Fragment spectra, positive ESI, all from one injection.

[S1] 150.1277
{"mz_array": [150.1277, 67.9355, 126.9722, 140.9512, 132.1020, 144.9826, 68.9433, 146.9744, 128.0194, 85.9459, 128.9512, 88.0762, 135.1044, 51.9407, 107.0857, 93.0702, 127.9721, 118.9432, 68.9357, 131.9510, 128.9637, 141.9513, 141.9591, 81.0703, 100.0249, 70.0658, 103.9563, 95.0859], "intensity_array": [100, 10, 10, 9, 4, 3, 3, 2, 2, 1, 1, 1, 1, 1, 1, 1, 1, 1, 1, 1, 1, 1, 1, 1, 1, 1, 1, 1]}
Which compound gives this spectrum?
By mass alone: 107.0857 C8H11+, 95.0859 C7H11+, 93.0702 C7H9+, 81.0703 C6H9+, 70.0658 C4H8N+. tR 373 s.

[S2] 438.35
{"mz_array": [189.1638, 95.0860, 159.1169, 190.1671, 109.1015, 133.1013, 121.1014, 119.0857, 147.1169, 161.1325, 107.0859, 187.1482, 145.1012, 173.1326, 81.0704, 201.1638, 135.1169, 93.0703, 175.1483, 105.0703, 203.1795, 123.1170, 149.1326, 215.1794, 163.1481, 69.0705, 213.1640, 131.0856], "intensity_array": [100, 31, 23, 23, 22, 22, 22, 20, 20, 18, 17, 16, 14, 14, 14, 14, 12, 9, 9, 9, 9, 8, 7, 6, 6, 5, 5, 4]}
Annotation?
By mass alone: 173.1326 C13H17+, 163.1481 C12H19+, 161.1325 C12H17+, 159.1169 C12H15+, 149.1326 C11H17+, 147.1169 C11H15+, 145.1012 C11H13+, 119.0857 C9H11+, 109.1015 C8H13+, 107.0859 C8H11+, 105.0703 C8H9+, 95.0860 C7H11+, 93.0703 C7H9+, 81.0704 C6H9+, 69.0705 C5H9+. tR 376 s.

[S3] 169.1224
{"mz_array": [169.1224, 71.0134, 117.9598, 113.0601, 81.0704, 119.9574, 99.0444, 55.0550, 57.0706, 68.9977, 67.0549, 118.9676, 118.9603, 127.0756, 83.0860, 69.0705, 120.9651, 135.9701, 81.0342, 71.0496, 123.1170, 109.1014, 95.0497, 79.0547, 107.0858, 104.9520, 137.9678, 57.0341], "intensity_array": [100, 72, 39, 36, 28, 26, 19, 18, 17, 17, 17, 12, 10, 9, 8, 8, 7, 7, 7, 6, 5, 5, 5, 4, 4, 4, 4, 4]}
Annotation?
By mass alone: 127.0756 C7H11O2+, 113.0601 C6H9O2+, 109.1014 C8H13+, 107.0858 C8H11+, 99.0444 C5H7O2+, 95.0497 C6H7O+, 83.0860 C6H11+, 81.0704 C6H9+, 81.0342 C5H5O+, 79.0547 C6H7+, 71.0496 C4H7O+, 71.0134 C3H3O2+, 69.0705 C5H9+, 67.0549 C5H7+, 57.0706 C4H9+, 57.0341 C3H5O+, 55.0550 C4H7+. tR 374 s.

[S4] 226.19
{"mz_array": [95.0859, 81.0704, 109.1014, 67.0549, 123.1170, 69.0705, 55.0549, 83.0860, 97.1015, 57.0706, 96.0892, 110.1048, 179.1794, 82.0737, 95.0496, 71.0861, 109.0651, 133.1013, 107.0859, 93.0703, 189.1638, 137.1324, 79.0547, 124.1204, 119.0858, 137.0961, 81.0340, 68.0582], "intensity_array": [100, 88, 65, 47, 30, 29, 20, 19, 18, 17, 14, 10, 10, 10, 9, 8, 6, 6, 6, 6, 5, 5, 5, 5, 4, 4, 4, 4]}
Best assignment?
By mass alone: 137.1324 C10H17+, 109.1014 C8H13+, 109.0651 C7H9O+, 107.0859 C8H11+, 97.1015 C7H13+, 95.0859 C7H11+, 95.0496 C6H7O+, 93.0703 C7H9+, 83.0860 C6H11+, 81.0704 C6H9+, 79.0547 C6H7+, 71.0861 C5H11+, 69.0705 C5H9+, 57.0706 C4H9+. tR 375 s.

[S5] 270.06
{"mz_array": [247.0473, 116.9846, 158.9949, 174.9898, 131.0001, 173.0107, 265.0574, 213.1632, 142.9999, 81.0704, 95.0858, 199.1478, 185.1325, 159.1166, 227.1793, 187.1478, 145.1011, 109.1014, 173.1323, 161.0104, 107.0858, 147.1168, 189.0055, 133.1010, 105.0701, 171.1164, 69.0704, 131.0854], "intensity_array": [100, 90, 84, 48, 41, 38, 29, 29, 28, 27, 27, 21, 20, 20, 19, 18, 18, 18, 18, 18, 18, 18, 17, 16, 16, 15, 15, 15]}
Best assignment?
By mass alone: 105.0701 C8H9+, 81.0704 C6H9+, 69.0704 C5H9+. tR 373 s.

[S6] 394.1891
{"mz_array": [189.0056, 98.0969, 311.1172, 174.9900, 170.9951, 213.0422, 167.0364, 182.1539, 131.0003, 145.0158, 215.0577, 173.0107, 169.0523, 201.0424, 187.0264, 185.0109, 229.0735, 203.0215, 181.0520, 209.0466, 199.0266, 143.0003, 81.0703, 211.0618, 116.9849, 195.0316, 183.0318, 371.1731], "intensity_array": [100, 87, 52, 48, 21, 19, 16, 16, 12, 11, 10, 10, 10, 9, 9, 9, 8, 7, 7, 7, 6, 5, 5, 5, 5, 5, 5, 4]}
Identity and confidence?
Likely metal adduct ion. tR 379 s.

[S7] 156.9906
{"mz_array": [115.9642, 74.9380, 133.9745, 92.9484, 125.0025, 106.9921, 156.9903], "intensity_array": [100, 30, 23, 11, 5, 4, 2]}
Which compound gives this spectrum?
Likely inorganic or metal-containing ion. tR 376 s.

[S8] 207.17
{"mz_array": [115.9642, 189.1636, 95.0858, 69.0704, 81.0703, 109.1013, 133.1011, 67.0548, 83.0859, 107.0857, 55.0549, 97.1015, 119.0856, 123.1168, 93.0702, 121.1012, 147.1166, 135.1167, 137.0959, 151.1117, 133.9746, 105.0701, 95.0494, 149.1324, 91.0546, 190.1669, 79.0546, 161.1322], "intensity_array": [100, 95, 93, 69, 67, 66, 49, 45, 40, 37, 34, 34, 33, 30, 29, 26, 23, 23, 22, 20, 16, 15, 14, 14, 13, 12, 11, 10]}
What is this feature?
Unknown. tR 374 s.

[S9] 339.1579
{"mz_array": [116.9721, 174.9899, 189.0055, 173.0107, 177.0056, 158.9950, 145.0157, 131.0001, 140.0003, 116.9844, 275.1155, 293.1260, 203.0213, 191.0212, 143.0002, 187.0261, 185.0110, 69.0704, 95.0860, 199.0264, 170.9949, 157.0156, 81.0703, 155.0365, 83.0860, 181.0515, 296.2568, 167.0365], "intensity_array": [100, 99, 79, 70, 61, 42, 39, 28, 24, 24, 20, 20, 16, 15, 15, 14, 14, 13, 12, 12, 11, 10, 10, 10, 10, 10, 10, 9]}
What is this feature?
By mass alone: 95.0860 C7H11+, 83.0860 C6H11+, 81.0703 C6H9+, 69.0704 C5H9+. tR 375 s.

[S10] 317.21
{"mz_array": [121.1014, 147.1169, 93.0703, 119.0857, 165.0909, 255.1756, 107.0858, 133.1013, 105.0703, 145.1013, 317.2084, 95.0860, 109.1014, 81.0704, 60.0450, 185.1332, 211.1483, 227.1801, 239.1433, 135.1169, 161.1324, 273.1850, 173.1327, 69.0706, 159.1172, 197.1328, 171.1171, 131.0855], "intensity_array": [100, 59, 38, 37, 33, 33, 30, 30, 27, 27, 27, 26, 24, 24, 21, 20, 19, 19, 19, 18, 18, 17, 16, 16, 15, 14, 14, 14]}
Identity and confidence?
By mass alone: 173.1327 C13H17+, 171.1171 C13H15+, 161.1324 C12H17+, 159.1172 C12H15+, 147.1169 C11H15+, 145.1013 C11H13+, 131.0855 C10H11+, 119.0857 C9H11+, 109.1014 C8H13+, 107.0858 C8H11+, 105.0703 C8H9+, 95.0860 C7H11+, 93.0703 C7H9+, 81.0704 C6H9+, 69.0706 C5H9+, 60.0450 C2H6NO+. tR 379 s.

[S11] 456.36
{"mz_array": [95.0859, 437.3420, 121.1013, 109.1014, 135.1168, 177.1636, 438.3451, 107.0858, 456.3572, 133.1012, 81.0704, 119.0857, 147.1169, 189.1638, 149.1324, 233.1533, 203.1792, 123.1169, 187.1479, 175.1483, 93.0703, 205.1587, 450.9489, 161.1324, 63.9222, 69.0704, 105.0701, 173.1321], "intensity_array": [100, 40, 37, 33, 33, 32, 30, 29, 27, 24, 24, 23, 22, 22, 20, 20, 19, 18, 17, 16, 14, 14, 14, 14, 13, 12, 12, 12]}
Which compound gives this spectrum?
By mass alone: 173.1321 C13H17+, 161.1324 C12H17+, 149.1324 C11H17+, 147.1169 C11H15+, 119.0857 C9H11+, 109.1014 C8H13+, 107.0858 C8H11+, 105.0701 C8H9+, 95.0859 C7H11+, 93.0703 C7H9+, 81.0704 C6H9+, 69.0704 C5H9+. tR 382 s.

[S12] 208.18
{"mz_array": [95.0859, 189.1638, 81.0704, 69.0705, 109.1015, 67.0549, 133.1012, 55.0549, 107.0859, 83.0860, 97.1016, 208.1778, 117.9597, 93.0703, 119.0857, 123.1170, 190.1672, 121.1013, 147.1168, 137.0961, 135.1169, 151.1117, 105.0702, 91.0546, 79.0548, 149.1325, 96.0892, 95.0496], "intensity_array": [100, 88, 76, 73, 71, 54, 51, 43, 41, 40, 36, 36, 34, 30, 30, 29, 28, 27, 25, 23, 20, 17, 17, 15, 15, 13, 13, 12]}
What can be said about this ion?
By mass alone: 149.1325 C11H17+, 147.1168 C11H15+, 119.0857 C9H11+, 109.1015 C8H13+, 107.0859 C8H11+, 105.0702 C8H9+, 97.1016 C7H13+, 95.0859 C7H11+, 93.0703 C7H9+, 91.0546 C7H7+, 83.0860 C6H11+, 81.0704 C6H9+, 79.0548 C6H7+, 69.0705 C5H9+, 67.0549 C5H7+, 55.0549 C4H7+. Possible markers: 91.0546 (benzyl or tropylium). tR 376 s.

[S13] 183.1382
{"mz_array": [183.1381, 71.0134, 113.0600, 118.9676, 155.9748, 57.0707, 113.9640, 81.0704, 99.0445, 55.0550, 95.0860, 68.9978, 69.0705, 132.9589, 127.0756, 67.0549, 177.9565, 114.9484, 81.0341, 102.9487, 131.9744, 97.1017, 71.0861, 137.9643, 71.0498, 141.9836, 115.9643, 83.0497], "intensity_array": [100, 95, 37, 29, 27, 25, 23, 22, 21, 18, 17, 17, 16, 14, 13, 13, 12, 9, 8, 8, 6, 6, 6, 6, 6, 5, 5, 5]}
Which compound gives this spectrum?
By mass alone: 127.0756 C7H11O2+, 113.0600 C6H9O2+, 99.0445 C5H7O2+, 97.1017 C7H13+, 95.0860 C7H11+, 83.0497 C5H7O+, 81.0704 C6H9+, 81.0341 C5H5O+, 71.0861 C5H11+, 71.0498 C4H7O+, 71.0134 C3H3O2+, 69.0705 C5H9+, 67.0549 C5H7+, 57.0707 C4H9+. tR 377 s.

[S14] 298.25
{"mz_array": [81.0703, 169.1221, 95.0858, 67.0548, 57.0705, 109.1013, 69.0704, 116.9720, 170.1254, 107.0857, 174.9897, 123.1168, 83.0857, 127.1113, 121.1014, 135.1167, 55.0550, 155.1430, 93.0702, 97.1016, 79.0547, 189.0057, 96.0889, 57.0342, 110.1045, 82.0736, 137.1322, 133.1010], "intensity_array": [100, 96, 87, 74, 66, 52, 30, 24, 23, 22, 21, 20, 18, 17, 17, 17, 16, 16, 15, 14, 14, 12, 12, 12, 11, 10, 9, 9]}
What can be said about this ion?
By mass alone: 155.1430 C10H19O+, 137.1322 C10H17+, 109.1013 C8H13+, 107.0857 C8H11+, 97.1016 C7H13+, 95.0858 C7H11+, 93.0702 C7H9+, 83.0857 C6H11+, 81.0703 C6H9+, 79.0547 C6H7+, 69.0704 C5H9+, 67.0548 C5H7+, 57.0705 C4H9+, 57.0342 C3H5O+, 55.0550 C4H7+. tR 374 s.

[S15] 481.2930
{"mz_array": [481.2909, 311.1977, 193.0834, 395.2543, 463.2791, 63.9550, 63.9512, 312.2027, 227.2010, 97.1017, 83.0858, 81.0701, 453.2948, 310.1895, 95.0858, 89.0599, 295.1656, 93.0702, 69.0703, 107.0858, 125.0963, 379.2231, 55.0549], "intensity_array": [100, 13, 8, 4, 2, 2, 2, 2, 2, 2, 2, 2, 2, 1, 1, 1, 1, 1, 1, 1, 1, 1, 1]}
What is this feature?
By mass alone: 97.1017 C7H13+, 95.0858 C7H11+, 93.0702 C7H9+, 89.0599 C4H9O2+, 83.0858 C6H11+, 81.0701 C6H9+, 69.0703 C5H9+. tR 383 s.

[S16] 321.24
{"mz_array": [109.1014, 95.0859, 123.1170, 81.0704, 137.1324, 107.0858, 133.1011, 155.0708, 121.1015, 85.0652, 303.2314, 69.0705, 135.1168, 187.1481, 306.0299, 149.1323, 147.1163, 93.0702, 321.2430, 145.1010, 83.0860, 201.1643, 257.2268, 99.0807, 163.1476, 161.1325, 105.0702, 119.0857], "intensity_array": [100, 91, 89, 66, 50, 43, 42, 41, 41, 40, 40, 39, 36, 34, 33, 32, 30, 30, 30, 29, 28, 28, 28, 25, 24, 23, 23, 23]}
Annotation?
By mass alone: 137.1324 C10H17+, 119.0857 C9H11+, 109.1014 C8H13+, 107.0858 C8H11+, 105.0702 C8H9+, 99.0807 C6H11O+, 95.0859 C7H11+, 93.0702 C7H9+, 85.0652 C5H9O+, 83.0860 C6H11+, 81.0704 C6H9+, 69.0705 C5H9+. tR 381 s.

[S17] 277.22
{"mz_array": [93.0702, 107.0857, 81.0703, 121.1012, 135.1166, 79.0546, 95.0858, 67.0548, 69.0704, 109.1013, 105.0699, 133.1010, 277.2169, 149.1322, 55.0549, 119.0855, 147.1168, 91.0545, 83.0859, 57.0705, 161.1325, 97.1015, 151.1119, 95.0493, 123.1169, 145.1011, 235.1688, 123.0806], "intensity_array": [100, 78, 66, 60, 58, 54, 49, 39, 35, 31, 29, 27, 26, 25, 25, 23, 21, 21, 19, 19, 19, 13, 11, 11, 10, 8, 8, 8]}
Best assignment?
By mass alone: 69.0704 C5H9+, 67.0548 C5H7+, 57.0705 C4H9+, 55.0549 C4H7+. tR 376 s.

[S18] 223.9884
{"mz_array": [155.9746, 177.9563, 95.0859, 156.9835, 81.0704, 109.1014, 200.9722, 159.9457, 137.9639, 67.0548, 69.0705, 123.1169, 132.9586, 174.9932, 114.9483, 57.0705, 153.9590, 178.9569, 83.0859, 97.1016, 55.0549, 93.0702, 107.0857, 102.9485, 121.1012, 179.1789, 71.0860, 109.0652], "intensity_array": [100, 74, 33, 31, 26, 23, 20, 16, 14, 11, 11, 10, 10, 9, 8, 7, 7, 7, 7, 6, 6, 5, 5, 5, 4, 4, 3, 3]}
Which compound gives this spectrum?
Likely inorganic or metal-containing ion. tR 380 s.

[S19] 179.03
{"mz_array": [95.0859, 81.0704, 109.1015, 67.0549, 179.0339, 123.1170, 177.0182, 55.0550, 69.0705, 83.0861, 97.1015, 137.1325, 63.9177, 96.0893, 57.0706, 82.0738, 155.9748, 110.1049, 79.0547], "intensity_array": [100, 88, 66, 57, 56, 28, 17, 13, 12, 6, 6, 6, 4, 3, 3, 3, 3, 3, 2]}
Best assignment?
Likely inorganic or metal-containing ion. This scan alone may not settle the call. tR 375 s.

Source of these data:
Species: Euphorbiaceae
Mass spectrometer: Q-Exactive Plus
Preparation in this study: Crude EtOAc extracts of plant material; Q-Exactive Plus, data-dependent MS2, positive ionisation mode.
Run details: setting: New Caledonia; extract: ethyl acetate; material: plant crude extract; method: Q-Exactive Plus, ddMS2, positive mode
Study: New Caledonian Euphorbiaceae part1
Keywords: euphorbiaceae, new-caledonia
MassIVE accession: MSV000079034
